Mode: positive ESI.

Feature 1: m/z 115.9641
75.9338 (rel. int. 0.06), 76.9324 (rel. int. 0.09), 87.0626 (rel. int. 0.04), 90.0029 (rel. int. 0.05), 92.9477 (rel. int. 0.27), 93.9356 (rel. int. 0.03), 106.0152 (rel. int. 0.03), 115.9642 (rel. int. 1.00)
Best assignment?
Likely inorganic or metal-containing ion. Confidence 0.80. It comes off at 457 s.

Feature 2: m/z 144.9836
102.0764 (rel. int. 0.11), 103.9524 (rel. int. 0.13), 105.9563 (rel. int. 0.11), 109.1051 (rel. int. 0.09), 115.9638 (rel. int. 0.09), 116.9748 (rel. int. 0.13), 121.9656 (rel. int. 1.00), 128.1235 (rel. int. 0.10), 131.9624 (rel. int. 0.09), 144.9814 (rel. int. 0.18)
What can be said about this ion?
Reads as chromium adduct ion (CrC2H7NO3+). Confidence 0.86. It comes off at 488 s.

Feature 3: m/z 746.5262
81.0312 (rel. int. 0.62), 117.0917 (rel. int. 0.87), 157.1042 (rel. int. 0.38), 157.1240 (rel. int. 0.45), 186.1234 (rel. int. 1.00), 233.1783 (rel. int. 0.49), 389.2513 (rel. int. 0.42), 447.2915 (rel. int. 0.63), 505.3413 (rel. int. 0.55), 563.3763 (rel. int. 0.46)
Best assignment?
Not annotated. It comes off at 495 s.

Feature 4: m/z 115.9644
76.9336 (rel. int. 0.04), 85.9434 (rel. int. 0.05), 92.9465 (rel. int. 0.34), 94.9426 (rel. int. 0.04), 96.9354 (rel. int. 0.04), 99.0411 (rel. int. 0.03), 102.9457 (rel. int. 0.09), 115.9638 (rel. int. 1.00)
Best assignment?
Likely inorganic or metal-containing ion. Confidence 0.80. It comes off at 426 s.

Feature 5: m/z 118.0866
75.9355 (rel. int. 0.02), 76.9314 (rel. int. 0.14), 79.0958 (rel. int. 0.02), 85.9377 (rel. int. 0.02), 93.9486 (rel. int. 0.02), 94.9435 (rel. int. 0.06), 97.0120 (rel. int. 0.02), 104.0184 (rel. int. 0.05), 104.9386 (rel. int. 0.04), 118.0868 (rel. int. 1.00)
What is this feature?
The ion is C5H12NO2+. A better scan would help confirm this. It comes off at 427 s.

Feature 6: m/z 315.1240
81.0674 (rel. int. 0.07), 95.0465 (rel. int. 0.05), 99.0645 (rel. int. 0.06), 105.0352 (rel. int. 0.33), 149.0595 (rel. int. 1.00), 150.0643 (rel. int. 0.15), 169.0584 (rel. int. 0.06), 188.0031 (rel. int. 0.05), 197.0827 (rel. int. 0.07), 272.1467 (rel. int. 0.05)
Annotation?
[M+H]+ of C18H18O5; best candidate, uncertain: Diethylene glycol dibenzoate, O=C(OCCOCCOC(=O)c1ccccc1)c1ccccc1. Confidence 0.51. It comes off at 453 s.
Structure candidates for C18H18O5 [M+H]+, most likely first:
- Diethylene glycol dibenzoate, O=C(OCCOCCOC(=O)c1ccccc1)c1ccccc1 (51%)
- none of these (49%)
Assigned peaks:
- 149.0595 C9H9O2+

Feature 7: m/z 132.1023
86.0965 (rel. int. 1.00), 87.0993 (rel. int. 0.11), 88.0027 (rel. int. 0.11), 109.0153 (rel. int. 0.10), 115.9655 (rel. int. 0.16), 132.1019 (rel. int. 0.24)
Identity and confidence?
[M+H]+ of C6H13NO2; a weak lead is Leucine, CC(C)CC(N)C(=O)O or something close to it. Confidence 0.52. It comes off at 441 s.
Structure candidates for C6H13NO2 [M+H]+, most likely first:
- Leucine, CC(C)CC(N)C(=O)O (52%)
- Isoleucine, CCC(C)C(N)C(=O)O (7%)
- none of these (41%)
Assigned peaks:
- 132.1019 C6H14NO2+ (precursor)
- 86.0965 C5H12N+ (loss of CH2O2)

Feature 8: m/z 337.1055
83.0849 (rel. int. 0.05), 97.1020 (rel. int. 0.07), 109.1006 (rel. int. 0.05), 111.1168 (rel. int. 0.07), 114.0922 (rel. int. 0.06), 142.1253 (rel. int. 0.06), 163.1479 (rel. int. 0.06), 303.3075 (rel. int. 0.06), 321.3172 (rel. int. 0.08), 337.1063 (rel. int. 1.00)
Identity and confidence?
Best ion formula, uncertain: C18H18NaO5+. It comes off at 485 s.

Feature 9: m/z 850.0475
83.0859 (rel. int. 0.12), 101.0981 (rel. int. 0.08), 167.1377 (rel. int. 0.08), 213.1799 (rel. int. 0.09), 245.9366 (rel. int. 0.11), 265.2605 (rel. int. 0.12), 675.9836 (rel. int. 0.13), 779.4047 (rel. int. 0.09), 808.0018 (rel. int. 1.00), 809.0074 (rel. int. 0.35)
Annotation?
By mass alone: 83.0859 C6H11+. It comes off at 496 s.

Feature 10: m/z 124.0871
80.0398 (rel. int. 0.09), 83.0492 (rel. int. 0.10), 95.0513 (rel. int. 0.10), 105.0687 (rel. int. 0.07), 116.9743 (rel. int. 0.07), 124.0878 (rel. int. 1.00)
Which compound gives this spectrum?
Best ion formula, uncertain: C6H10N3+. It comes off at 427 s.

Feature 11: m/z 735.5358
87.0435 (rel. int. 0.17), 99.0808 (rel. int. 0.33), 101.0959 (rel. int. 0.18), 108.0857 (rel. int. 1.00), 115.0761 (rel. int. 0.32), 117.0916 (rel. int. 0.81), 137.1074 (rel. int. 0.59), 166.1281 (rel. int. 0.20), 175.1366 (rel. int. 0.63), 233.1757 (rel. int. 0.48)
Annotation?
By mass alone: 137.1074 C8H13N2+, 117.0916 C6H13O2+, 115.0761 C6H11O2+, 101.0959 C6H13O+, 99.0808 C6H11O+, 87.0435 C4H7O2+. It comes off at 497 s.

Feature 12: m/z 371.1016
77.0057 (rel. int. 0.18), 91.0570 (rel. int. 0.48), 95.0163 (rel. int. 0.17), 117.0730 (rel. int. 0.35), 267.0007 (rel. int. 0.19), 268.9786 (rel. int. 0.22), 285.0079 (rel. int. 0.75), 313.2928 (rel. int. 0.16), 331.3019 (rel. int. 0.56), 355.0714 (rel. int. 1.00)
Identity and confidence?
Likely siloxane background ion. A better scan would help confirm this. Confidence 0.90. It comes off at 435 s.

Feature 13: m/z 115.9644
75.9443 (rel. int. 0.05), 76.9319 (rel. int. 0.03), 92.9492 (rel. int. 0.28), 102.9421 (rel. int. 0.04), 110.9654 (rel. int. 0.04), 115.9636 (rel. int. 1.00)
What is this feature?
Likely inorganic or metal-containing ion. Confidence 0.65. It comes off at 492 s.

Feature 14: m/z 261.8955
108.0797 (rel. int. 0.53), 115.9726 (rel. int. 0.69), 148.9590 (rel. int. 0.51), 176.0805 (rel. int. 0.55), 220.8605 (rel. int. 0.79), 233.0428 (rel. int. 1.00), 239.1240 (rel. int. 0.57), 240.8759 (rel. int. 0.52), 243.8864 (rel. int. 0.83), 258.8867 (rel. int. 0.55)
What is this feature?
Likely inorganic or metal-containing ion. Confidence 0.65. It comes off at 500 s.

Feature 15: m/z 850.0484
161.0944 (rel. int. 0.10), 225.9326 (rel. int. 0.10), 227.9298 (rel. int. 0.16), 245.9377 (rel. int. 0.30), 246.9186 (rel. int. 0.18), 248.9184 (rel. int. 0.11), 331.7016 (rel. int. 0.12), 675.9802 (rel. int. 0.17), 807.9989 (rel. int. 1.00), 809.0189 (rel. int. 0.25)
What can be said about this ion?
Losses from the precursor: C3H6 to 807.9989. It comes off at 467 s.

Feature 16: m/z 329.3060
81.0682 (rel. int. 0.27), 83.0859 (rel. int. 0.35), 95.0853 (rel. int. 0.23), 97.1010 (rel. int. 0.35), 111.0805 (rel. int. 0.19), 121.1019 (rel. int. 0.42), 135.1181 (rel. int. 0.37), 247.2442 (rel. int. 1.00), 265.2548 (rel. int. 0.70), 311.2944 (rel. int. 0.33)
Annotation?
The ion is C20H41O3+. A better scan would help confirm this. It comes off at 433 s.

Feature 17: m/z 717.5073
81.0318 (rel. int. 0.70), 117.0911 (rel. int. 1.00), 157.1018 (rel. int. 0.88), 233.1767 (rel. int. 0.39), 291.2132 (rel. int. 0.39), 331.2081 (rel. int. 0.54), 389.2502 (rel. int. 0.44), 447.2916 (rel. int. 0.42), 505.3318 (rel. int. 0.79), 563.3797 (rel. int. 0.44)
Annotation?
By mass alone: 157.1018 C12H13+, 117.0911 C6H13O2+. It comes off at 483 s.

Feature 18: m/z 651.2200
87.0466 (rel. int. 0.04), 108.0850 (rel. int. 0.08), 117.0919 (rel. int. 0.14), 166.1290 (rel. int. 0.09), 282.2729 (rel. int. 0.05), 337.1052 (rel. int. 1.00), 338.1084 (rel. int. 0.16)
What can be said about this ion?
Best ion formula, uncertain: C36H36NaO10+. A better scan would help confirm this. Confidence 0.74. It comes off at 454 s.
Assigned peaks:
- 337.1052 C18H18NaO5+
- 117.0919 C6H13O2+

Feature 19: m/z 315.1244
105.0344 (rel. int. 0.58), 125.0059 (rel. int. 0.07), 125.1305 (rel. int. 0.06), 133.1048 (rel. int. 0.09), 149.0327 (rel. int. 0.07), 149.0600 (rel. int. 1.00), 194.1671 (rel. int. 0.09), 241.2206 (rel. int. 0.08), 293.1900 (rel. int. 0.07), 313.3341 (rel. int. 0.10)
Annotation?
Likely Diethylene glycol dibenzoate, O=C(OCCOCCOC(=O)c1ccccc1)c1ccccc1 or a close isomer (C18H18O5, [M+H]+). Confidence 0.71. It comes off at 490 s.
Structure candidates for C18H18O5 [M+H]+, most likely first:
- Diethylene glycol dibenzoate, O=C(OCCOCCOC(=O)c1ccccc1)c1ccccc1 (44%)
- none of these (56%)
Assigned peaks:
- 149.0600 C9H9O2+
- 105.0344 C7H5O+

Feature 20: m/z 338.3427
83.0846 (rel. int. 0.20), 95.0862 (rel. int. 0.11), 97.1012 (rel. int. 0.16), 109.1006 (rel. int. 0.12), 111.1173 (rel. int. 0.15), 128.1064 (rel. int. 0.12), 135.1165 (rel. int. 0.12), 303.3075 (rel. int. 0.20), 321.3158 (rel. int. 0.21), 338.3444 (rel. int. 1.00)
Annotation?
Losses from the precursor: NH3 to 321.3158. By mass alone: 135.1165 C10H15+, 111.1173 C8H15+, 97.1012 C7H13+. It comes off at 487 s.

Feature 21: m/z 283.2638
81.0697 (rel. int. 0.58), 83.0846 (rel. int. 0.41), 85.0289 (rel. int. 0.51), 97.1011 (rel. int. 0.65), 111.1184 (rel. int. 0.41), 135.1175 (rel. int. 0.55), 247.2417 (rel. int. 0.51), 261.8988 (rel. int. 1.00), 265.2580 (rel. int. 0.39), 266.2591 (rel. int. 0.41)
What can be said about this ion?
The ion is C18H35O2+. Some main peaks are unassigned, so the spectrum may be mixed. It comes off at 436 s.

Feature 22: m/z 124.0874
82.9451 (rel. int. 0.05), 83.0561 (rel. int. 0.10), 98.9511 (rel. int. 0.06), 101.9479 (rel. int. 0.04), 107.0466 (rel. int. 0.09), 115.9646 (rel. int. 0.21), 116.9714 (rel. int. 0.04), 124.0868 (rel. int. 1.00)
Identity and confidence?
Best ion formula, uncertain: C6H10N3+. It comes off at 468 s.

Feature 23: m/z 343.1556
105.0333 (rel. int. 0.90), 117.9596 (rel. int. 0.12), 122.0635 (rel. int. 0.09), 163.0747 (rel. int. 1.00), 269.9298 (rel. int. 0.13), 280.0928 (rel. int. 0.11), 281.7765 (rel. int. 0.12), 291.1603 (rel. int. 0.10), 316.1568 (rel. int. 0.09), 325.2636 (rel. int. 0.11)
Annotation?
[M+H]+ of C20H22O5; a weak lead is Di(propylene glycol) dibenzoate, CC(COCC(C)OC(=O)c1ccccc1)OC(=O)c1ccccc1 or something close to it. Confidence 0.58. It comes off at 461 s.
Structure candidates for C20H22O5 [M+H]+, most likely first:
- Di(propylene glycol) dibenzoate, CC(COCC(C)OC(=O)c1ccccc1)OC(=O)c1ccccc1 (29%)
- 2-(2-benzoyloxypropoxy)propyl benzoate, CC(COC(=O)c1ccccc1)OCC(C)OC(=O)c1ccccc1 (24%)
- 3-(3-benzoyloxypropoxy)propyl benzoate, O=C(OCCCOCCCOC(=O)c1ccccc1)c1ccccc1 (16%)
- none of these (31%)
Assigned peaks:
- 163.0747 C10H11O2+
- 105.0333 C7H5O+

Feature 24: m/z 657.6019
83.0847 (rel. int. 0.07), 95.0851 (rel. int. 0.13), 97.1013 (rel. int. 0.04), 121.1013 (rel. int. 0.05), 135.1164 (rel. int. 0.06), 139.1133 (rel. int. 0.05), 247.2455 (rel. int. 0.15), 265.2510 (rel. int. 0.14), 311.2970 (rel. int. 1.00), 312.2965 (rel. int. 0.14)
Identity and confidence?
By mass alone: 135.1164 C10H15+, 95.0851 C7H11+. It comes off at 433 s.

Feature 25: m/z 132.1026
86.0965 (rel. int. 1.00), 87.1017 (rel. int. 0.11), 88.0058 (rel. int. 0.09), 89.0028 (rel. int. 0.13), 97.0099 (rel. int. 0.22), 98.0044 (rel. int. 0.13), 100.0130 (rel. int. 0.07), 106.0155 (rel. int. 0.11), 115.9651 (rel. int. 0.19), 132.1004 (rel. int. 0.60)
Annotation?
Losses from the precursor: CH2O2 to 86.0965. By mass alone: 86.0965 C5H12N+. Commonly read as 86.0965 (leucine or isoleucine immonium), though other structures fit. Tentative formulas, best first: C6H14NO2+, score 0.08. It comes off at 476 s.

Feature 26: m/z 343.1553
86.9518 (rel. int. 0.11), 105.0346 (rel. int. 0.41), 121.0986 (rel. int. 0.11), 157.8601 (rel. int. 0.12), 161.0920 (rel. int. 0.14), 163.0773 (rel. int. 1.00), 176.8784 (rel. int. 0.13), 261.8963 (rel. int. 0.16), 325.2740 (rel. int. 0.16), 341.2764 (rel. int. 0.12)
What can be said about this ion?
The ion is C20H23O5+. Some main peaks are unassigned, so the spectrum may be mixed. It comes off at 501 s.

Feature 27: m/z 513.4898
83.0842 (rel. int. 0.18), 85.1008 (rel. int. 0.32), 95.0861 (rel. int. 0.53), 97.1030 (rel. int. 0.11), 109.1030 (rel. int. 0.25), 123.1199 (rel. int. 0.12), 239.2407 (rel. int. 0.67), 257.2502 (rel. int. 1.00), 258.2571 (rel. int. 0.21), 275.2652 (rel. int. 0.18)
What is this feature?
Best ion formula, uncertain: C32H65O4+. A better scan would help confirm this. Some main peaks are unassigned, so the spectrum may be mixed. It comes off at 430 s.

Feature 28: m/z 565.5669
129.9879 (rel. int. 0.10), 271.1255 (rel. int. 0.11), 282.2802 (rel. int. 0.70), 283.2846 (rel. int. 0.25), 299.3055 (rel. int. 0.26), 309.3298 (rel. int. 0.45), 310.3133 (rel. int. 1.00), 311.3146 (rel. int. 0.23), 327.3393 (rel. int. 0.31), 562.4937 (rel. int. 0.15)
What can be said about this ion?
The ion is C36H73N2O2+. A better scan would help confirm this. It comes off at 472 s.

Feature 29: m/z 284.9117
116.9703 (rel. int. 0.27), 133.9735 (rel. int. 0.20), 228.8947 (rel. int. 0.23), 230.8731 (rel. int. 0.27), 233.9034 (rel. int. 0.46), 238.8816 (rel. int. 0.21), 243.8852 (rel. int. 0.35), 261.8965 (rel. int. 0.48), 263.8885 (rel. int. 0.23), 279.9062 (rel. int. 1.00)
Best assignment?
Likely inorganic or metal-containing ion. Confidence 0.65. It comes off at 481 s.

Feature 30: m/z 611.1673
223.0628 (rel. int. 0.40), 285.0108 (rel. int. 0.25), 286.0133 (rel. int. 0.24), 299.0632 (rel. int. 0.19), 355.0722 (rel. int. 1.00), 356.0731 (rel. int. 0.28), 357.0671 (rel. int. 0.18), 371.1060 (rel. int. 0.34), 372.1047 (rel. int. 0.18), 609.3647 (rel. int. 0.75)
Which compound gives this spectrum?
Likely siloxane background ion. Confidence 0.95. It comes off at 474 s.

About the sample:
Organism: Homo sapiens
Mass spectrometer: maXis
Sample: extract: 90% ethanol; cesarean delivery: No; material: stool; treatment: antibiotic use: <6 months; clinical group: rotavirus vaccine non-responder
Data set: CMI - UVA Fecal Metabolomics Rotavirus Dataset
Tags: CMI, GNPS, Fecal, Metabolomics
Accession: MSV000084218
